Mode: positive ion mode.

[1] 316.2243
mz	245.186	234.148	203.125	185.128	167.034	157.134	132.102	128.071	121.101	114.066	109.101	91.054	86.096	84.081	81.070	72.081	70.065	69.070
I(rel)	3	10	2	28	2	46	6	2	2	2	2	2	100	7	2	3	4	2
label	-	C14H20NO2+ (loss of CH10N2O2)	-	C9H17N2O2+ (loss of C6H13NO2)	-	C8H17N2O+ (loss of C7H13NO3)	C6H14NO2+ (loss of C9H16N2O2)	-	-	-	-	-	C5H12N+	C5H10N+	-	-	C4H8N+	-
Identity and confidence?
Likely formula C15H29N3O4 ([M+H]+, ion C15H30N3O4+). Estimated probability 0.79. Retention 4.0 min.

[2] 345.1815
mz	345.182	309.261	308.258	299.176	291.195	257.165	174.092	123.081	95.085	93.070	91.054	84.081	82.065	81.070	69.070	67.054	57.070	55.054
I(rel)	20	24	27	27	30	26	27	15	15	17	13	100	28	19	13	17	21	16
label	C19H25N2O4+ precursor	-	-	C18H23N2O2+ (loss of CH2O2)	-	C16H21N2O+ (loss of C3H4O3)	C11H12NO+ (loss of C8H13NO3)	C8H11O+	C7H11+	C7H9+	C7H7+	C5H10N+	C5H8N+	C6H9+	C5H9+	C5H7+	C4H9+	C4H7+
Annotation?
Tentative composition C19H25N2O4+. Estimated probability 0.54. Retention 5.0 min.

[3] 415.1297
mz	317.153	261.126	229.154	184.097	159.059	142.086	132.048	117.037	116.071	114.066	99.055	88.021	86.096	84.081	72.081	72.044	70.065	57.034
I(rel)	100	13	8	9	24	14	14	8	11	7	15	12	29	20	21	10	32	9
label	C14H25N2O4S+ (*CC(C)(C)C(O)C(=O)NCCC(=O)NCCSC(=O)CC)	C11H21N2O3S+ (loss of C3H7O5P)	C11H21N2O3+ (loss of C3H7O5PS)	C9H14NO3+	C6H11N2OS+	C7H12NO2+	C5H10NOS+ (*NCCSC(=O)CC)	C5H9OS+ (*CCSC(=O)CC)	C5H10NO2+	-	C4H7N2O+	C3H6NS+	C5H12N+	C5H10N+	C4H10N+	C3H6NO+	C4H8N+	C3H5O+
What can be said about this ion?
Likely CCC(=O)SCCNC(=O)CCNC(=O)C(O)C(C)(C)COP(=O)(O)O (C14H27N2O8PS, [M+H]+). Likely class: Carboxylic acids and derivatives. Estimated probability 0.76. Retention 3.8 min.
Chance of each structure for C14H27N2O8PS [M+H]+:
- 0.76 CCC(=O)SCCNC(=O)CCNC(=O)C(O)C(C)(C)COP(=O)(O)O
- 0.24 something else

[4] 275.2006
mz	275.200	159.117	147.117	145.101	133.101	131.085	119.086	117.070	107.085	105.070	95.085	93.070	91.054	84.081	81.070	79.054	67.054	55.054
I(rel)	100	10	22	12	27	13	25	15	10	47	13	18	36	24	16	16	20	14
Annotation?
Small ions: 159.117 C12H15+, 147.117 C11H15+, 145.101 C11H13+, 133.101 C10H13+, 131.085 C10H11+, 119.086 C9H11+, 117.070 C9H9+, 107.085 C8H11+, 105.070 C8H9+, 95.085 C7H11+, 93.070 C7H9+, 91.054 C7H7+, 84.081 C5H10N+, 81.070 C6H9+, 79.054 C6H7+, 67.054 C5H7+, 55.054 C4H7+. Often a marker: 91.054 (benzyl or tropylium), 84.081 (lysine or pipecolate immonium); isomers are possible. Retention 5.0 min.

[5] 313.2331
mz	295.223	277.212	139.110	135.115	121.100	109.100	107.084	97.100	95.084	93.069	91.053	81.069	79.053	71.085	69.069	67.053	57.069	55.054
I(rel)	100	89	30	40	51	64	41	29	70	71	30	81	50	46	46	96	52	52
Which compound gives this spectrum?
Precursor loses H2O to 295.223, 2 H2O to 277.212. Small ions: 69.069 C5H9+, 57.069 C4H9+, 55.054 C4H7+. Retention 6.0 min.

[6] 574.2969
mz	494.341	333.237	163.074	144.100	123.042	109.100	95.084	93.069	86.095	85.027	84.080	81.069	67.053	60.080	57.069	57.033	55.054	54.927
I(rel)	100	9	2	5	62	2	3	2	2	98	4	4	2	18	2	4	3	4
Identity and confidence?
Precursor loses SO3 to 494.341. Small ions: 60.080 C3H10N+. Retention 6.1 min.

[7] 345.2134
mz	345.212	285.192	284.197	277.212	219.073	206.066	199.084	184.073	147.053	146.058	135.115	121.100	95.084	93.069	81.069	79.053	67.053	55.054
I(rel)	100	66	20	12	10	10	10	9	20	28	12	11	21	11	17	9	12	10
label	C15H29N4O5+ precursor	C13H25N4O3+ (loss of C2H4O2)	C14H26N3O3+ (loss of CH3NO2)	C13H29N2O4+ (loss of C2N2O)	C6H11N4O5+ (loss of C9H18)	-	C9H13NO4+•	C9H12O4+•	-	-	-	-	-	-	-	-	C5H7+	C4H7+
What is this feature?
Tentative composition C15H29N4O5+. This spectrum alone may not be enough to confirm it. Estimated probability 0.60. Retention 6.2 min.

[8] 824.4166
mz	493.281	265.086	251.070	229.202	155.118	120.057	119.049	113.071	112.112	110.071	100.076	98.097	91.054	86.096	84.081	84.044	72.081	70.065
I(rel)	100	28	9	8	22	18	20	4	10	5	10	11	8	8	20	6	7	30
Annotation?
Small ions: 112.112 C7H14N+, 110.071 C5H8N3+, 100.076 C5H10NO+, 98.097 C6H12N+, 91.054 C7H7+, 86.096 C5H12N+, 84.081 C5H10N+, 84.044 C4H6NO+, 72.081 C4H10N+, 70.065 C4H8N+. Often a marker: 84.081 (lysine or pipecolate immonium), 70.065 (proline immonium); isomers are possible. Retention 3.8 min.

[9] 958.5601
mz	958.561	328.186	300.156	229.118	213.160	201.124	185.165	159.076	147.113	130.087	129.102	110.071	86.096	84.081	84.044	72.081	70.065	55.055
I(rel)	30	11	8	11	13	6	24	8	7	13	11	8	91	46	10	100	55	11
label	C42H76N11O14+ precursor	C15H26N3O5+	-	C10H17N2O4+	C11H21N2O2+	C9H17N2O3+	C10H21N2O+	C6H11N2O3+	C6H15N2O2+	C6H12NO2+	C6H13N2O+	C5H8N3+	C5H12N+	C5H10N+	C4H6NO+	C4H10N+	C4H8N+	C4H7+
What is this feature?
Likely formula C42H75N11O14 ([M+H]+, ion C42H76N11O14+). Likely class: Carboxylic acids and derivatives. Estimated probability 0.86. Retention 3.8 min.

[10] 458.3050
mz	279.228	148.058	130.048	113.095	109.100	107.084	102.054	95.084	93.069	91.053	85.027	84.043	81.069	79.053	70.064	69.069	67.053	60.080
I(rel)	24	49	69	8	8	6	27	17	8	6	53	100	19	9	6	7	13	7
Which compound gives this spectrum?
Small ions: 67.053 C5H7+, 60.080 C3H10N+. Retention 6.1 min.

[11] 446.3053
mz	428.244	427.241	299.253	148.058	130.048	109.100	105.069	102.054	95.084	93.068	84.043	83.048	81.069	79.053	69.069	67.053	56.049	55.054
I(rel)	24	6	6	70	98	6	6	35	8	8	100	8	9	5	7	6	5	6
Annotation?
Small ions: 67.053 C5H7+, 56.049 C3H6N+, 55.054 C4H7+. Retention 5.9 min.

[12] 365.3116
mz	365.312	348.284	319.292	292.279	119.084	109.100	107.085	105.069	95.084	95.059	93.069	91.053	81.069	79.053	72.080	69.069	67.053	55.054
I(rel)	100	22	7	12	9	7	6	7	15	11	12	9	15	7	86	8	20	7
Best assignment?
Precursor loses NH3 to 348.284. Small ions: 69.069 C5H9+, 55.054 C4H7+. Retention 6.0 min.

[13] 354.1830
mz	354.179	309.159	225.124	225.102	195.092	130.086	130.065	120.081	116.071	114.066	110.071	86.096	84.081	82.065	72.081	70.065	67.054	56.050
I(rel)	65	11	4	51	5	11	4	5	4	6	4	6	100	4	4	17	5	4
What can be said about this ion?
Small ions: 130.086 C6H12NO2+, 120.081 C8H10N+, 114.066 C4H8N3O+, 86.096 C5H12N+, 84.081 C5H10N+, 70.065 C4H8N+, 67.054 C5H7+. Often a marker: 84.081 (lysine or pipecolate immonium), 70.065 (proline immonium); isomers are possible. Tentative formulas, best first: C20H24N3O3+ (100% of fragment height). Retention 2.9 min.

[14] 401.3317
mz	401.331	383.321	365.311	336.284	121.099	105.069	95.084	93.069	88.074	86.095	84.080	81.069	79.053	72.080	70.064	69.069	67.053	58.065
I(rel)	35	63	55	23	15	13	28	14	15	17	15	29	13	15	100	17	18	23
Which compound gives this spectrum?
Precursor loses H2O to 383.321, 2 H2O to 365.311. Small ions: 67.053 C5H7+, 58.065 C3H8N+. Retention 5.7 min.

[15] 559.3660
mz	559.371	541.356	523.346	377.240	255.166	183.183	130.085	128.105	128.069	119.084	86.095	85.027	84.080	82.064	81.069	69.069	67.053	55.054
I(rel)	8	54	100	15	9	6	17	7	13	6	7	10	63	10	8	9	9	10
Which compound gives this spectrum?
Precursor loses H2O to 541.356, 2 H2O to 523.346. Small ions: 55.054 C4H7+. Retention 6.0 min.

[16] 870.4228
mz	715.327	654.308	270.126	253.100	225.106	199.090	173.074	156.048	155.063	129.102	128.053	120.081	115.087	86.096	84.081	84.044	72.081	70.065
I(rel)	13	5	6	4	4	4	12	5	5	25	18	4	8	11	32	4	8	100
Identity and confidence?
Small ions: 129.102 C6H13N2O+, 115.087 C5H11N2O+, 86.096 C5H12N+, 84.081 C5H10N+, 72.081 C4H10N+, 70.065 C4H8N+. Often a marker: 84.081 (lysine or pipecolate immonium), 70.065 (proline immonium); isomers are possible. Retention 4.0 min.

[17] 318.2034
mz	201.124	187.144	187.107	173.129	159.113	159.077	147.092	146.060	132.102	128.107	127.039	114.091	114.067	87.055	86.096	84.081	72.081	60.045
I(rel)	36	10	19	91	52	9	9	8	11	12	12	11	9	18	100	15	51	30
label	C9H17N2O3+ (loss of C5H11NO2)	C9H19N2O2+ (loss of C5H9NO3)	C8H15N2O3+ (loss of C6H13NO2)	C8H17N2O2+ (loss of C6H11NO3)	C7H15N2O2+ (loss of C7H13NO3)	C6H11N2O3+ (loss of C8H17NO2)	C9H11N2+ (loss of C5H17NO5)	C9H8NO+ (loss of C5H20N2O4)	C6H14NO2+ (loss of C8H14N2O3)	C7H14NO+ (loss of C7H14N2O4)	C6H7O3+ (loss of C8H21N3O2)	C6H12NO+	C4H8N3O+	C3H7N2O+	C5H12N+	C5H10N+	C4H10N+	C2H6NO+
Which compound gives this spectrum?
Tentatively Ser-Val-Leu, CC(C)CC(NC(=O)C(NC(=O)C(N)CO)C(C)C)C(=O)O or a related isomer (C14H27N3O5, [M+H]+). Likely class: Carboxylic acids and derivatives. Estimated probability 0.51. Retention 3.6 min.
Chance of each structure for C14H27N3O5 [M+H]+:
- 0.20 Ser-Val-Ile, CCC(C)C(NC(=O)C(NC(=O)C(N)CO)C(C)C)C(=O)O
- 0.15 Ser-Val-Leu, CC(C)CC(NC(=O)C(NC(=O)C(N)CO)C(C)C)C(=O)O
- 0.07 Ser-Leu-Val, CC(C)CC(NC(=O)C(N)CO)C(=O)NC(C(=O)O)C(C)C
- 0.58 something else

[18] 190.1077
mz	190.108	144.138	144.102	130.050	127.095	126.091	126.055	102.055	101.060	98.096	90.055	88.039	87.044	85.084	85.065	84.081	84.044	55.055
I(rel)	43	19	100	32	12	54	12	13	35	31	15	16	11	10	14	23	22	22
label	C8H16NO4+ precursor	-	C7H14NO2+ (loss of CH2O2)	C5H8NO3+ (loss of C3H8O)	-	C7H12NO+ (loss of CH2O2 + H2O)	C6H8NO2+ (loss of C2H8O2)	C4H8NO2+ (loss of C4H8O2)	C5H9O2+ (loss of C3H7NO2)	C6H12N+ (loss of C2H4O4)	C3H8NO2+ (loss of C5H8O2)	C3H6NO2+ (loss of C5H10O2)	C4H7O2+ (loss of C4H9NO2)	-	C5H9O+ (loss of C3H7NO3)	C5H10N+ (loss of C3H6O4)	C4H6NO+ (loss of C4H10O3)	C4H7+ (loss of C4H9NO4)
Best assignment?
Ion formula C8H16NO4+; adduct and structure open. Likely class: Carboxylic acids and derivatives. A better scan would help confirm this. Estimated probability 0.98. Retention 1.1 min.

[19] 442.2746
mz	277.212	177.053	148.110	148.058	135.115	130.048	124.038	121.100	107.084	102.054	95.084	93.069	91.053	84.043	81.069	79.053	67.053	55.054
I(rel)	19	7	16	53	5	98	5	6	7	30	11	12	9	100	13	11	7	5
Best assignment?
Small ions: 67.053 C5H7+, 55.054 C4H7+. Retention 5.4 min.

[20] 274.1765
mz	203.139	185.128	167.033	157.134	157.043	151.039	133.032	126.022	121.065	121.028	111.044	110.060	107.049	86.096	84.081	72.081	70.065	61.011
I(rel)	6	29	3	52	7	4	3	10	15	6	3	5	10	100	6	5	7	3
label	C9H19N2O3+ (loss of C3H5NO)	C9H17N2O2+ (loss of C3H7NO2)	-	C8H17N2O+ (loss of C4H7NO3)	-	-	-	-	C8H9O+ (loss of C4H15N3O3)	C7H5O2+ (loss of C5H19N3O2)	-	C6H8NO+ (loss of C6H16N2O3)	C7H7O+ (loss of C5H17N3O3)	C5H12N+ (loss of C7H12N2O4)	C5H10N+ (loss of C7H14N2O4)	C4H10N+	C4H8N+	-
Which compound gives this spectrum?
Likely formula C12H23N3O4 ([M+H]+, ion C12H24N3O4+). Likely class: Polypeptides. Estimated probability 0.96. Retention 2.4 min.
Chance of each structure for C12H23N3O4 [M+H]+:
- 0.13 Ile-Ala-Ala, CCC(C)C(N)C(=O)NC(C)C(=O)NC(C)C(=O)O
- 0.07 Leu-Ala-Ala, CC(C)CC(N)C(=O)NC(C)C(=O)NC(C)C(=O)O
- 0.05 Ala-Ile-Ala, CCC(C)C(NC(=O)C(C)N)C(=O)NC(C)C(=O)O
- 0.03 Ala-Leu-Ala, CC(C)CC(NC(=O)C(C)N)C(=O)NC(C)C(=O)O
- 0.72 something else

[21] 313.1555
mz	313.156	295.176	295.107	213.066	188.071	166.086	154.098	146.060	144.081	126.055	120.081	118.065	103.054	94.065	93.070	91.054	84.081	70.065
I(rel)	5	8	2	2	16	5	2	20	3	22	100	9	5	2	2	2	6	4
label	C18H21N2O3+ precursor	-	-	-	C11H10NO2+ (loss of C7H11NO)	C9H12NO2+ (loss of C9H9NO)	-	C9H8NO+ (loss of C9H13NO2)	-	C6H8NO2+ (loss of C12H13NO)	C8H10N+ (loss of C10H11NO3)	C8H8N+ (loss of C10H13NO3)	C8H7+	-	-	-	C5H10N+	-
Identity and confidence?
Likely Phe-Phe, NC(Cc1ccccc1)C(=O)NC(Cc1ccccc1)C(=O)O or a close isomer (C18H20N2O3, [M+H]+). Likely class: Carboxylic acids and derivatives. Estimated probability 0.88. Retention 4.0 min.
Chance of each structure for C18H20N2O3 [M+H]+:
- 0.88 Phe-Phe, NC(Cc1ccccc1)C(=O)NC(Cc1ccccc1)C(=O)O
- 0.12 something else

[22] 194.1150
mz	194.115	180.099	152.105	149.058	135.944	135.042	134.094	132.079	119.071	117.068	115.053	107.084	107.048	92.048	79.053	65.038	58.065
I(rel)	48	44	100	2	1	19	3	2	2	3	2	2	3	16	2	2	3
label	C9H17NNaO2+ precursor	C8H15NNaO2+ (loss of CH2)	C7H15NNaO+ (loss of C2H2O)	-	-	C6H8NaO2+ (loss of C3H9N)	-	-	-	-	-	-	-	-	-	-	-
Best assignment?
Tentative composition C9H17NNaO2+. Estimated probability 0.89. Retention 5.8 min.
Chance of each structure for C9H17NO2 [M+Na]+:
- 0.26 gabapentin, NCC1(CC(=O)O)CCCCC1
- 0.74 something else

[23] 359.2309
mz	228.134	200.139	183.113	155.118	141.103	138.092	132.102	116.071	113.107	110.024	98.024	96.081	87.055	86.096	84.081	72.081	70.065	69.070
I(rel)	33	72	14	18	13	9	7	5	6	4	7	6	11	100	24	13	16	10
label	C10H18N3O3+ (loss of C6H13NO2)	C9H18N3O2+ (loss of C7H13NO3)	C9H15N2O2+ (loss of C7H16N2O3)	C8H15N2O+	C7H13N2O+	C8H12NO+	C6H14NO2+	C5H10NO2+	C6H13N2+	C5H4NO2+	C4H4NO2+	C6H10N+	C3H7N2O+	C5H12N+	C5H10N+	C4H10N+	C4H8N+	C5H9+
Best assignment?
Tentatively Asn-Leu-Ile, CCC(C)C(NC(=O)C(CC(C)C)NC(=O)C(N)CC(N)=O)C(=O)O or a related isomer (C16H30N4O5, [M+H]+). Likely class: Polypeptides. Estimated probability 0.51. Retention 3.9 min.
Chance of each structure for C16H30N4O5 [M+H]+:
- 0.10 Asn-Ile-Ile, CCC(C)C(NC(=O)C(NC(=O)C(N)CC(N)=O)C(C)CC)C(=O)O
- 0.04 Asn-Ile-Leu, CCC(C)C(NC(=O)C(N)CC(N)=O)C(=O)NC(CC(C)C)C(=O)O
- 0.04 Asn-Leu-Ile, CCC(C)C(NC(=O)C(CC(C)C)NC(=O)C(N)CC(N)=O)C(=O)O
- 0.82 something else

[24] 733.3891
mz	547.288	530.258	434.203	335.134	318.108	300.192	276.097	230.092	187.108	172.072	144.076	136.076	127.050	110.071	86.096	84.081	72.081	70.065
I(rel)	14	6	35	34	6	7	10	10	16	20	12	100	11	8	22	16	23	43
label	-	C21H36N7O9+	-	-	C15H16N3O5+	-	C13H14N3O4+	C12H12N3O2+	C8H15N2O3+	C6H10N3O3+	C5H10N3O2+	C8H10NO+	C5H7N2O2+	C5H8N3+	C5H12N+	C5H10N+	C4H10N+	C4H8N+
What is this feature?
Tentative composition C34H53N8O10+. Estimated probability 0.53. Retention 4.0 min.

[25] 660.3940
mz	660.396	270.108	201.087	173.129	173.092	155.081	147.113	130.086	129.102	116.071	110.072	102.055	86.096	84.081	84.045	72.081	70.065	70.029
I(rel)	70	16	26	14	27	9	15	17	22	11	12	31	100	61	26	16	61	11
label	C29H54N7O10+ precursor	C11H16N3O5+	C8H13N2O4+	C8H17N2O2+	C7H13N2O3+	C7H11N2O2+	C6H15N2O2+	C6H12NO2+	C6H13N2O+	C5H10NO2+	C5H8N3+	C4H8NO2+	C5H12N+	C5H10N+	C4H6NO+	C4H10N+	C4H8N+	C3H4NO+
What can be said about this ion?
Tentative composition C29H54N7O10+. Estimated probability 0.63. Retention 3.4 min.

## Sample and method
Species: Mus musculus
Acquired on: Q Exactive
Material: feces
Strain: C57BL/6J
Method: Q Exactive
Data set: Hyperglycemic Gut Antibiotic Resilience
Tags: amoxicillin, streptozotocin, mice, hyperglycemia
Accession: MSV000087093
